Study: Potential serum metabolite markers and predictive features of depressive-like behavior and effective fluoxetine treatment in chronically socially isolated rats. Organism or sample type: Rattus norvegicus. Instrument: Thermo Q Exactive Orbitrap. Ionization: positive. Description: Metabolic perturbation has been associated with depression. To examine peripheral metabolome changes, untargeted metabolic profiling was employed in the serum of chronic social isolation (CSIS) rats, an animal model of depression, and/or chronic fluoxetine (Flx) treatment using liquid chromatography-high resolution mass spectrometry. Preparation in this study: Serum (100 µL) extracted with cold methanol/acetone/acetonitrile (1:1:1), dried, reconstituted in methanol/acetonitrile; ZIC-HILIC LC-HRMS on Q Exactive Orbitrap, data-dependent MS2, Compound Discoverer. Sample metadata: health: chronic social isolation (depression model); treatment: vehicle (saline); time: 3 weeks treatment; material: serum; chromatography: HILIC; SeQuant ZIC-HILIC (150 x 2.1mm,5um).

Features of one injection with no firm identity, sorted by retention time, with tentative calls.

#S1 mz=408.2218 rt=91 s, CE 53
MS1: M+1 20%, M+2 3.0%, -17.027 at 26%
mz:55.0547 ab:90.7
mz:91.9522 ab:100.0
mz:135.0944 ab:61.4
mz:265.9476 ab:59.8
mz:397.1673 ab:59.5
The ion is C18H34NO9+. This scan alone may not settle the call. Much of the strong signal is not assigned to this ion.

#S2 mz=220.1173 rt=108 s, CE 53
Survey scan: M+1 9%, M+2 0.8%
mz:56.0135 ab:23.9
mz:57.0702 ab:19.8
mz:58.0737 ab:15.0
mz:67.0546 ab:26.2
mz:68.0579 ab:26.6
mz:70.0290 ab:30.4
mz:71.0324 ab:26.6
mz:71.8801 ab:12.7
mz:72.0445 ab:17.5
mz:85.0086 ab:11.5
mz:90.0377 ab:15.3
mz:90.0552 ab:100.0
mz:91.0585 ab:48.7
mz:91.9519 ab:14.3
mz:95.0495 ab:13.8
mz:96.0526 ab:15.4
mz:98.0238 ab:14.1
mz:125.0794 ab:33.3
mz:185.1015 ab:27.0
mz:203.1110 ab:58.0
Likely pantothenic acid, CC(C)(CO)C(O)C(=O)NCCC(=O)O (C9H17NO5, [M+H]+).

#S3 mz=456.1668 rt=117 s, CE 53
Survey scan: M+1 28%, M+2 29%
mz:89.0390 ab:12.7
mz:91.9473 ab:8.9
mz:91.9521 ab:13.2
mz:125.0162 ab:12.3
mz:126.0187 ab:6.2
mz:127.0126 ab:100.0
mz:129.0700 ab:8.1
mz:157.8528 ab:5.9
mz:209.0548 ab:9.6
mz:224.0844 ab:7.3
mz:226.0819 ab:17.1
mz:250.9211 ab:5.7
Not annotated.
